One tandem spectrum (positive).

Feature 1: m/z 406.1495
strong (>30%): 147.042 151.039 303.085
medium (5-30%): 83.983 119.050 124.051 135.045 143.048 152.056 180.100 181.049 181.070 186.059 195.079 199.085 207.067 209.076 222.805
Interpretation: Tentative composition C20H24NO8+. Confidence 0.67. Observed at 2.6 min.
Ranked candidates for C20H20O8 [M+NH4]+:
OCC1(O)C(c2ccc3c(c2)OCO3)OCC(O)C1c1ccc2c(c1)OCO2 (14%)
none of these (86%)
Peak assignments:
m/z 135.045 C8H7O2+
m/z 143.048 C10H7O+
m/z 151.039 C8H7O3+
m/z 152.056 C4H10NO5+
m/z 181.049 C9H9O4+
m/z 181.070 C6H13O6+
m/z 199.085 C9H13NO4+•
m/z 207.067 C14H9NO+•
m/z 303.085 C16H15O6+ (loss of C4H9NO2)

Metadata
Species named by the depositors: Homo sapiens
Acquired on: maXis
Study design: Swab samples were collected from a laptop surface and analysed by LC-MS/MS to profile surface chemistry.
Preparation in this study: Swabs of laptop surface extracted and analysed by LC-MS/MS on a Bruker maXis instrument.
Material: laptop surface swab
Setting: laptop surface
Title: laptop v3
Accession: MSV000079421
